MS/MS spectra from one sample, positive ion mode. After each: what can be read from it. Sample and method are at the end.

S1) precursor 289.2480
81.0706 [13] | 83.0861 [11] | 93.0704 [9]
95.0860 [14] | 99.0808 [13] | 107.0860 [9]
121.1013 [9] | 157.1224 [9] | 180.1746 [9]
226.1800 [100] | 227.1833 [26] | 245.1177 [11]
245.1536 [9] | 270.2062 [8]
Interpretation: Fragments with one fitting formula: 157.1224 C9H17O2+, 99.0808 C6H11O+, 83.0861 C6H11+, 81.0706 C6H9+. Candidate ion formulas, none certain: C15H33N2O3+ 0.23. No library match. Eluted at 3.8 min.

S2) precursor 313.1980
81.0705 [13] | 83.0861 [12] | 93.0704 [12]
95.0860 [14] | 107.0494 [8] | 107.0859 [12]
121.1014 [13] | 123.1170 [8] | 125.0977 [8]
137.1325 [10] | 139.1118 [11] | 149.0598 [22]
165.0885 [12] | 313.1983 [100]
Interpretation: Fragments with one fitting formula: 137.1325 C10H17+, 123.1170 C9H15+, 121.1014 C9H13+, 107.0859 C8H11+, 107.0494 C7H7O+, 95.0860 C7H11+, 93.0704 C7H9+, 83.0861 C6H11+, 81.0705 C6H9+. Formula: undetermined. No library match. Eluted at 3.8 min.

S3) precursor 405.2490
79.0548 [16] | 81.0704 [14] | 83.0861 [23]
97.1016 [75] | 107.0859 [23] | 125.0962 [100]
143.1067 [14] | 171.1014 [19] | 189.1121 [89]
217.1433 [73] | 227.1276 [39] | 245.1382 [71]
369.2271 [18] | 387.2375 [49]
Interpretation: Tentative composition C20H37O8+. Eluted at 3.8 min.
Peak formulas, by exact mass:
- m/z 387.2375 C20H35O7+ (H2O lost)
- m/z 369.2271 C20H33O6+ (2 H2O lost)
- m/z 245.1382 C12H21O5+ (C8H16O3 lost)
- m/z 227.1276 C12H19O4+ (C8H18O4 lost)
- m/z 217.1433 C11H21O4+ (C9H16O4 lost)
- m/z 189.1121 C9H17O4+
- m/z 171.1014 C9H15O3+
- m/z 143.1067 C8H15O2+
- m/z 125.0962 C8H13O+
- m/z 107.0859 C8H11+
- m/z 97.1016 C7H13+
- m/z 83.0861 C6H11+
- m/z 81.0704 C6H9+
- m/z 79.0548 C6H7+

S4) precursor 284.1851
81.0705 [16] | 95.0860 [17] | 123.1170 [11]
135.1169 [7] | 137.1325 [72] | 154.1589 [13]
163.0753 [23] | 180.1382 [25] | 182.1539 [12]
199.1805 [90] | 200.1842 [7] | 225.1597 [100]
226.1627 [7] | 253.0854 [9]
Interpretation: Tentative composition C15H26NO4+. A better scan would help confirm this. Some main peaks are unassigned, so the spectrum may be mixed. Eluted at 3.8 min.

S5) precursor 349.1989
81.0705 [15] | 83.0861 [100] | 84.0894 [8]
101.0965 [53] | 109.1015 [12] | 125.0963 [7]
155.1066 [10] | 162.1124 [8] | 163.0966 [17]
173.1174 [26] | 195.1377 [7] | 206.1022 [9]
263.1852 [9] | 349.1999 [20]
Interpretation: Tentative composition C18H30NaO5+. Another ion of the same compound would help confirm this. Estimated probability 0.68. Eluted at 3.8 min.
Peak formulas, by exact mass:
- m/z 349.1999 C18H30NaO5+ (precursor)
- m/z 263.1852 C13H27O5+ (C5H3Na lost)
- m/z 195.1377 C12H19O2+ (C6H11NaO3 lost)
- m/z 173.1174 C9H17O3+ (C9H13NaO2 lost)
- m/z 163.0966 C7H15O4+ (C11H15NaO lost)
- m/z 155.1066 C9H15O2+ (C9H15NaO3 lost)
- m/z 125.0963 C8H13O+
- m/z 109.1015 C8H13+
- m/z 101.0965 C6H13O+
- m/z 83.0861 C6H11+
- m/z 81.0705 C6H9+

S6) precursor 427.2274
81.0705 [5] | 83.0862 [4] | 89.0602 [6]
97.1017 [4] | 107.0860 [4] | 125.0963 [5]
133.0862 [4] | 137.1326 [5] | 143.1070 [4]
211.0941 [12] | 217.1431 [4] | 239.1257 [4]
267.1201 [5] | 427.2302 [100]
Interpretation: Fragments with one fitting formula: 143.1070 C8H15O2+, 137.1326 C10H17+, 125.0963 C8H13O+, 107.0860 C8H11+, 97.1017 C7H13+, 89.0602 C4H9O2+, 83.0862 C6H11+, 81.0705 C6H9+. Possible markers: 89.0602 (polyethylene glycol unit). Formula: undetermined. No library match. Eluted at 3.8 min.

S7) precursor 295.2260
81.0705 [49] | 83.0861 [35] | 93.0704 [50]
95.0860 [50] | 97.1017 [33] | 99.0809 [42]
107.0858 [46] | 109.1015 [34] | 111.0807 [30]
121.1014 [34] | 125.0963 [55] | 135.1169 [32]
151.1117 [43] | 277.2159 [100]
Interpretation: Likely formula C18H30O3 ([M+H]+, ion C18H31O3+). Estimated probability 0.84. Eluted at 3.8 min.
Peak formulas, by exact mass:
- m/z 277.2159 C18H29O2+ (H2O lost)
- m/z 151.1117 C10H15O+ (C8H16O2 lost)
- m/z 135.1169 C10H15+ (C8H16O3 lost)
- m/z 125.0963 C8H13O+ (C10H18O2 lost)
- m/z 121.1014 C9H13+ (C9H18O3 lost)
- m/z 111.0807 C7H11O+ (C11H20O2 lost)
- m/z 109.1015 C8H13+ (C10H18O3 lost)
- m/z 107.0858 C8H11+ (C10H20O3 lost)
- m/z 99.0809 C6H11O+ (C12H20O2 lost)
- m/z 97.1017 C7H13+ (C11H18O3 lost)
- m/z 95.0860 C7H11+
- m/z 93.0704 C7H9+
- m/z 83.0861 C6H11+
- m/z 81.0705 C6H9+

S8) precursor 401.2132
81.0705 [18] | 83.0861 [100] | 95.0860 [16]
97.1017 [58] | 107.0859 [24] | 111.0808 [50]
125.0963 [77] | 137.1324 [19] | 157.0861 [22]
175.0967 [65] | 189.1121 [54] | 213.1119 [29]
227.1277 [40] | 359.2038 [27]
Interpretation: Precursor loses C2H2O to 359.2038. Fragments with one fitting formula: 157.0861 C8H13O3+, 137.1324 C10H17+, 125.0963 C8H13O+, 111.0808 C7H11O+, 107.0859 C8H11+, 97.1017 C7H13+, 95.0860 C7H11+, 83.0861 C6H11+, 81.0705 C6H9+. Formula: undetermined. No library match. Eluted at 3.8 min.

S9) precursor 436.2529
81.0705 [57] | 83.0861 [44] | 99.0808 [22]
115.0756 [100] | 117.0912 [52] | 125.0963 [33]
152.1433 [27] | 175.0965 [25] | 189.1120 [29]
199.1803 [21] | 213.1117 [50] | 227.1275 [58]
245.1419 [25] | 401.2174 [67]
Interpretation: Composition C20H38NO9+; not identified further. A better scan would help confirm this. Estimated probability 0.94. Eluted at 3.9 min.
Peak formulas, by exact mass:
- m/z 401.2174 C20H33O8+ (H2O + NH3 lost)
- m/z 227.1275 C12H19O4+
- m/z 213.1117 C11H17O4+
- m/z 189.1120 C9H17O4+
- m/z 175.0965 C8H15O4+
- m/z 152.1433 C10H18N+
- m/z 125.0963 C8H13O+
- m/z 117.0912 C6H13O2+
- m/z 115.0756 C6H11O2+
- m/z 99.0808 C6H11O+
- m/z 83.0861 C6H11+
- m/z 81.0705 C6H9+

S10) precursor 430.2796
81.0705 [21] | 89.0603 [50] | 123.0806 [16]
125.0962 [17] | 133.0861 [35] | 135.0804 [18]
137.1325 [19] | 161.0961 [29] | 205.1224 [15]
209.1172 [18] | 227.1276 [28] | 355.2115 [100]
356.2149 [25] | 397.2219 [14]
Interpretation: Tentative composition C22H40NO7+. Estimated probability 0.81. Eluted at 3.9 min.
Peak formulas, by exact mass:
- m/z 355.2115 C19H31O6+ (C3H9NO lost)
- m/z 227.1276 C12H19O4+
- m/z 209.1172 C12H17O3+
- m/z 205.1224 C13H17O2+
- m/z 161.0961 C11H13O+
- m/z 137.1325 C10H17+
- m/z 135.0804 C9H11O+
- m/z 125.0962 C8H13O+
- m/z 123.0806 C8H11O+
- m/z 89.0603 C4H9O2+
- m/z 81.0705 C6H9+

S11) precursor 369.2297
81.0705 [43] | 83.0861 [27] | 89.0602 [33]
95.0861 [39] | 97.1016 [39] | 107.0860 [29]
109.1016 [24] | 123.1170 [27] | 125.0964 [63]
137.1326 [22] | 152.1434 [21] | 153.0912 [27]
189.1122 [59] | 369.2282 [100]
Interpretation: Fragments with one fitting formula: 152.1434 C10H18N+, 137.1326 C10H17+, 125.0964 C8H13O+, 123.1170 C9H15+, 109.1016 C8H13+, 107.0860 C8H11+, 97.1016 C7H13+, 95.0861 C7H11+, 89.0602 C4H9O2+, 83.0861 C6H11+, 81.0705 C6H9+. Possible markers: 89.0602 (polyethylene glycol unit). Formula: undetermined. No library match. Eluted at 3.9 min.

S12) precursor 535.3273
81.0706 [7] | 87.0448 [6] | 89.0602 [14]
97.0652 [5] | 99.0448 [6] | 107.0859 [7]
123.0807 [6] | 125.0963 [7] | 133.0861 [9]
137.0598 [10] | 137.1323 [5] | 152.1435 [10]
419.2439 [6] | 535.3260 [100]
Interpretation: Fragments with one fitting formula: 152.1435 C10H18N+, 137.1323 C10H17+, 125.0963 C8H13O+, 123.0807 C8H11O+, 107.0859 C8H11+, 99.0448 C5H7O2+, 97.0652 C6H9O+, 89.0602 C4H9O2+, 87.0448 C4H7O2+, 81.0706 C6H9+. Possible markers: 89.0602 (polyethylene glycol unit). Formula: undetermined. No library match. Eluted at 3.9 min.

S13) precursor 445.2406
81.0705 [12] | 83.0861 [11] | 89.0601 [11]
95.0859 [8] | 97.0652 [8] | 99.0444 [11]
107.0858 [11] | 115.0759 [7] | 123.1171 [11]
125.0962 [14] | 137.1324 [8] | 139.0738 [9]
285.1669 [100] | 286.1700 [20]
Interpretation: Tentative composition C20H38NaO9+. Another ion of the same compound would help confirm this. Estimated probability 0.62. Eluted at 3.9 min.
Peak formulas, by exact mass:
- m/z 285.1669 C13H26NaO5+ (C7H12O4 lost)
- m/z 139.0738 C6H12NaO2+
- m/z 137.1324 C10H17+
- m/z 125.0962 C8H13O+
- m/z 123.1171 C9H15+
- m/z 115.0759 C6H11O2+
- m/z 107.0858 C8H11+
- m/z 99.0444 C5H7O2+
- m/z 97.0652 C6H9O+
- m/z 95.0859 C7H11+
- m/z 89.0601 C4H9O2+
- m/z 83.0861 C6H11+
- m/z 81.0705 C6H9+

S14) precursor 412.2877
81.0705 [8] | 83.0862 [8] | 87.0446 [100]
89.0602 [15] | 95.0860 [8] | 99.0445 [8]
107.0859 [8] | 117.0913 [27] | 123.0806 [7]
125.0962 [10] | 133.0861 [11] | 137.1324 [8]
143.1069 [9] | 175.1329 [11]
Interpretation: Fragments with one fitting formula: 143.1069 C8H15O2+, 137.1324 C10H17+, 125.0962 C8H13O+, 123.0806 C8H11O+, 117.0913 C6H13O2+, 107.0859 C8H11+, 99.0445 C5H7O2+, 95.0860 C7H11+, 89.0602 C4H9O2+, 87.0446 C4H7O2+, 83.0862 C6H11+, 81.0705 C6H9+. Formula: undetermined. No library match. Eluted at 3.9 min.

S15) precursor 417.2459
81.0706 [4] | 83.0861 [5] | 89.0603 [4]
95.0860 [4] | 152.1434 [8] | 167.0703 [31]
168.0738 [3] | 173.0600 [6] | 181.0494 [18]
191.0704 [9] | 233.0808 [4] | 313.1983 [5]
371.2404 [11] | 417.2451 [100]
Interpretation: Likely formula C19H38O8 ([M+Na]+, ion C19H38NaO8+). Another ion of the same compound would help confirm this. Estimated probability 0.72. Eluted at 3.9 min.
Peak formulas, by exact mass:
- m/z 417.2451 C19H38NaO8+ (precursor)
- m/z 371.2404 C18H36NaO6+ (CH2O2 lost)
- m/z 313.1983 C15H30NaO5+ (C4H8O3 lost)
- m/z 191.0704 C11H11O3+
- m/z 181.0494 C9H9O4+
- m/z 173.0600 C11H9O2+
- m/z 167.0703 C9H11O3+
- m/z 95.0860 C7H11+
- m/z 89.0603 C4H9O2+
- m/z 83.0861 C6H11+
- m/z 81.0706 C6H9+

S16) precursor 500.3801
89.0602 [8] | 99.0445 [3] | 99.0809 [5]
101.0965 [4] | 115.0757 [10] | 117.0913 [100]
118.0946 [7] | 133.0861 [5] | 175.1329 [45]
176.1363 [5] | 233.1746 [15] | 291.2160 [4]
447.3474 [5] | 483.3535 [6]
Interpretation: Likely PPG (8), CC(O)COC(C)COC(C)COC(C)COC(C)COC(C)COC(C)COC(C)CO (C24H50O9, [M+NH4]+). Estimated probability 0.75. Eluted at 3.9 min.
Peak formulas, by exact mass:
- m/z 483.3535 C24H51O9+ (NH3 lost)
- m/z 233.1746 C12H25O4+
- m/z 175.1329 C9H19O3+
- m/z 117.0913 C6H13O2+
- m/z 115.0757 C6H11O2+
- m/z 99.0809 C6H11O+
- m/z 89.0602 C4H9O2+ (piece *COC(C)CO)
Structure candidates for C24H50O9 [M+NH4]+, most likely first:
- PPG (8), CC(O)COC(C)COC(C)COC(C)COC(C)COC(C)COC(C)COC(C)CO 0.75
- OCCCOCCCOCCCOCCCOCCCOCCCOCCCOCCCO 0.05
- CC(O)COC(C)COC(C)COC(C)COCC(C)OCC(C)OCC(C)OCC(C)O 0.04
- not listed 0.16

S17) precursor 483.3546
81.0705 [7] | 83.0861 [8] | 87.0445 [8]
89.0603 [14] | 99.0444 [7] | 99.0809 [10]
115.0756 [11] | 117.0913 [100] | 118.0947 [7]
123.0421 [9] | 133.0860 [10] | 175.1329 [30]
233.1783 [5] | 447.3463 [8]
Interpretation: [M+H]+ of C24H50O9; best candidate, uncertain: PPG (8), CC(O)COC(C)COC(C)COC(C)COC(C)COC(C)COC(C)COC(C)CO. A better scan would help confirm this. Estimated probability 0.54. Eluted at 3.9 min.
Peak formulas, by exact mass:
- m/z 175.1329 C9H19O3+
- m/z 117.0913 C6H13O2+
- m/z 115.0756 C6H11O2+
- m/z 99.0809 C6H11O+
- m/z 99.0444 C5H7O2+
- m/z 89.0603 C4H9O2+
- m/z 87.0445 C4H7O2+
- m/z 83.0861 C6H11+
- m/z 81.0705 C6H9+
Structure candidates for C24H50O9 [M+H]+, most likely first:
- PPG (8), CC(O)COC(C)COC(C)COC(C)COC(C)COC(C)COC(C)COC(C)CO 0.54
- not listed 0.46

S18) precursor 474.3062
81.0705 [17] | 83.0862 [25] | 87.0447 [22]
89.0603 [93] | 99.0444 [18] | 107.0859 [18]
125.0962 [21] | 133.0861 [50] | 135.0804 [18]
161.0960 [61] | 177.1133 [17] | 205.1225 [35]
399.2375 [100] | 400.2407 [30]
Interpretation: Likely formula C24H40O8 ([M+NH4]+, ion C24H44NO8+). Estimated probability 0.84. Eluted at 3.9 min.
Peak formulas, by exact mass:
- m/z 399.2375 C21H35O7+ (C3H9NO lost)
- m/z 205.1225 C13H17O2+
- m/z 177.1133 C8H17O4+
- m/z 161.0960 C11H13O+
- m/z 135.0804 C9H11O+
- m/z 125.0962 C8H13O+
- m/z 107.0859 C8H11+
- m/z 99.0444 C5H7O2+
- m/z 89.0603 C4H9O2+
- m/z 87.0447 C4H7O2+
- m/z 83.0862 C6H11+
- m/z 81.0705 C6H9+

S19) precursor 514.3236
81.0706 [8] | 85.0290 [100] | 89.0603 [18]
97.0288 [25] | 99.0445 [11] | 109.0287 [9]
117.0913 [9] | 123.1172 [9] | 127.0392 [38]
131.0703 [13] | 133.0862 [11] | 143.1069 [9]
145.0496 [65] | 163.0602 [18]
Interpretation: Tentative composition C23H48NO11+. Estimated probability 0.50. Eluted at 3.9 min.
Peak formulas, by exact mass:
- m/z 163.0602 C6H11O5+
- m/z 145.0496 C6H9O4+
- m/z 143.1069 C8H15O2+
- m/z 131.0703 C6H11O3+
- m/z 127.0392 C6H7O3+
- m/z 123.1172 C9H15+
- m/z 117.0913 C6H13O2+
- m/z 109.0287 C6H5O2+
- m/z 99.0445 C5H7O2+
- m/z 97.0288 C5H5O2+
- m/z 89.0603 C4H9O2+
- m/z 85.0290 C4H5O2+
- m/z 81.0706 C6H9+

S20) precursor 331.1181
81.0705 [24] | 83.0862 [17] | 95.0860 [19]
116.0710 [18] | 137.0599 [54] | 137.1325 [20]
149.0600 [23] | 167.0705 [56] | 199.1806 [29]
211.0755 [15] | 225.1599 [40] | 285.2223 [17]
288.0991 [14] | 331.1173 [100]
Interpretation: Tentative composition C18H19O6+. A better scan would help confirm this. Eluted at 3.9 min.

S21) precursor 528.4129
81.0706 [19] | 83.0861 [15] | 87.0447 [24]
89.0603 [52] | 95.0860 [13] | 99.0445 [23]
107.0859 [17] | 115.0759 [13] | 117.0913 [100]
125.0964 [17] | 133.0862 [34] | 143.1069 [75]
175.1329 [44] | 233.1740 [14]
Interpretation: Likely formula C26H54O9 ([M+NH4]+, ion C26H58NO9+). A better scan would help confirm this. Estimated probability 0.76. Eluted at 3.9 min.
Peak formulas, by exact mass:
- m/z 175.1329 C9H19O3+
- m/z 143.1069 C8H15O2+
- m/z 125.0964 C8H13O+
- m/z 117.0913 C6H13O2+
- m/z 115.0759 C6H11O2+
- m/z 107.0859 C8H11+
- m/z 99.0445 C5H7O2+
- m/z 95.0860 C7H11+
- m/z 89.0603 C4H9O2+
- m/z 87.0447 C4H7O2+
- m/z 83.0861 C6H11+
- m/z 81.0706 C6H9+
Structure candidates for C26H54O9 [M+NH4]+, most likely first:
- CCOCC(C)OCC(C)OCC(C)OCC(C)OCC(C)OCC(C)OCC(C)OCC(C)O 0.17
- CCOC(C)COC(C)COC(C)COC(C)COC(C)COC(C)COC(C)COC(C)CO 0.10
- not listed 0.73

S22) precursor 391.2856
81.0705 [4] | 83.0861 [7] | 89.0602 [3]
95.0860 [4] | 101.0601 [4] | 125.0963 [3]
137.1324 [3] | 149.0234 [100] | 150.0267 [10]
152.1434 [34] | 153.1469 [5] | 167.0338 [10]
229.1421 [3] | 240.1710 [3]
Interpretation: Tentative composition C24H39O4+. Class: Benzene and substituted derivatives. Estimated probability 0.87. Eluted at 3.9 min.
Peak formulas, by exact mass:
- m/z 167.0338 C8H7O4+
- m/z 149.0234 C8H5O3+
- m/z 95.0860 C7H11+
- m/z 83.0861 C6H11+

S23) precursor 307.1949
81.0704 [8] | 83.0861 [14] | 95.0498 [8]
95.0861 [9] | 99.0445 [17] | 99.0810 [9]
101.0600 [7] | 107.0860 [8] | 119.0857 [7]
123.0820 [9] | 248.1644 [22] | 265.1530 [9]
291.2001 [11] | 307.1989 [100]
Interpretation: Fragments with one fitting formula: 119.0857 C9H11+, 107.0860 C8H11+, 101.0600 C5H9O2+, 99.0810 C6H11O+, 99.0445 C5H7O2+, 95.0861 C7H11+, 95.0498 C6H7O+, 83.0861 C6H11+, 81.0704 C6H9+. Formula: undetermined. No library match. Eluted at 3.9 min.

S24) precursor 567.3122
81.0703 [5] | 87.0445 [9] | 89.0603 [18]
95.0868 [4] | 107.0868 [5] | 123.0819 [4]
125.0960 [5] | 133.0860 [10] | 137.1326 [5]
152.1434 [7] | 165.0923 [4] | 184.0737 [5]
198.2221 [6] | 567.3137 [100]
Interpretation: Fragments with one fitting formula: 152.1434 C10H18N+, 137.1326 C10H17+, 89.0603 C4H9O2+, 87.0445 C4H7O2+, 81.0703 C6H9+. Possible markers: 89.0603 (polyethylene glycol unit). Formula: undetermined. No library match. Eluted at 3.9 min.

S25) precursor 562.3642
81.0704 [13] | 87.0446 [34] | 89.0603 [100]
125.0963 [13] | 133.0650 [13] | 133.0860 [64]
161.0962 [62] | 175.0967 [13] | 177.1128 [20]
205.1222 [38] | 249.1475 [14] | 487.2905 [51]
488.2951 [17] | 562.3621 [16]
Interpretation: Fragments with one fitting formula: 125.0963 C8H13O+, 89.0603 C4H9O2+, 87.0446 C4H7O2+, 81.0704 C6H9+. Possible markers: 89.0603 (polyethylene glycol unit). Formula: undetermined. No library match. Eluted at 4.0 min.

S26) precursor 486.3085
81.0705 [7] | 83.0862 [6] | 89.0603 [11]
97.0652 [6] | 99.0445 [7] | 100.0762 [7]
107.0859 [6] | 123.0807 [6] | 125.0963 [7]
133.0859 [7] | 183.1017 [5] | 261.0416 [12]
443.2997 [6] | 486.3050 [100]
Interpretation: Tentative composition C25H44NO8+. A better scan would help confirm this. Estimated probability 0.86. Eluted at 4.0 min.
Peak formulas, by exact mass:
- m/z 486.3050 C25H44NO8+ (precursor)
- m/z 443.2997 C24H43O7+ (HNCO lost)
- m/z 183.1017 C10H15O3+
- m/z 125.0963 C8H13O+
- m/z 123.0807 C8H11O+
- m/z 107.0859 C8H11+
- m/z 99.0445 C5H7O2+
- m/z 97.0652 C6H9O+
- m/z 89.0603 C4H9O2+
- m/z 83.0862 C6H11+
- m/z 81.0705 C6H9+

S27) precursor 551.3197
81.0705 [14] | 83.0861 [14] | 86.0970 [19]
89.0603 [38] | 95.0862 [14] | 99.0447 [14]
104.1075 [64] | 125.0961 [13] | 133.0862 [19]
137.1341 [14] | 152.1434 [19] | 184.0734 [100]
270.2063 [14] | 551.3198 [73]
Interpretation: Fragments with one fitting formula: 152.1434 C10H18N+, 125.0961 C8H13O+, 104.1075 C5H14NO+, 99.0447 C5H7O2+, 95.0862 C7H11+, 89.0603 C4H9O2+, 86.0970 C5H12N+, 83.0861 C6H11+, 81.0705 C6H9+. Possible markers: 104.1075 (choline), 89.0603 (polyethylene glycol unit). Formula: undetermined. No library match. Eluted at 4.0 min.

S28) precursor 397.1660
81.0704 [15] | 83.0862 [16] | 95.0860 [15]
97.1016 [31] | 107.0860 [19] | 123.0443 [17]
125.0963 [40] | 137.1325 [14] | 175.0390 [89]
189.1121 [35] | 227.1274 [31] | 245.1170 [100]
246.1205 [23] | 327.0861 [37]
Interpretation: Tentative composition C23H25O6+. Estimated probability 0.56. Eluted at 4.0 min.
Peak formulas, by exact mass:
- m/z 327.0861 C18H15O6+ (C5H10 lost)
- m/z 245.1170 C15H17O3+ (C8H8O3 lost)
- m/z 227.1274 C12H19O4+ (C11H6O2 lost)
- m/z 189.1121 C9H17O4+
- m/z 175.0390 C10H7O3+
- m/z 137.1325 C10H17+
- m/z 125.0963 C8H13O+
- m/z 123.0443 C7H7O2+
- m/z 107.0860 C8H11+
- m/z 97.1016 C7H13+
- m/z 95.0860 C7H11+
- m/z 83.0862 C6H11+
- m/z 81.0704 C6H9+

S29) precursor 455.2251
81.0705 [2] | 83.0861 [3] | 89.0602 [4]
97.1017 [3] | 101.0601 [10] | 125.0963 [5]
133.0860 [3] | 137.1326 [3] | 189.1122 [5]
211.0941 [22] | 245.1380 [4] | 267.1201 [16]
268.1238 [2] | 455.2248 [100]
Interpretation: Tentative composition C21H36NaO9+. Eluted at 4.0 min.
Peak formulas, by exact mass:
- m/z 455.2248 C21H36NaO9+ (precursor)
- m/z 267.1201 C12H20NaO5+ (C9H16O4 lost)
- m/z 245.1380 C12H21O5+
- m/z 211.0941 C9H16NaO4+
- m/z 189.1122 C9H17O4+
- m/z 137.1326 C10H17+
- m/z 125.0963 C8H13O+
- m/z 101.0601 C5H9O2+
- m/z 97.1017 C7H13+
- m/z 89.0602 C4H9O2+
- m/z 83.0861 C6H11+
- m/z 81.0705 C6H9+

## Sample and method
Listed for the study as a whole: Homo sapiens, environmental samples
MS platform: Orbitrap (Q-Exactive)
Study design: Runs are organised into five groups on two plates, with blanks and QC runs.
Preparation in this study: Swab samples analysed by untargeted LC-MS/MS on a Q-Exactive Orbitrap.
Material: swab
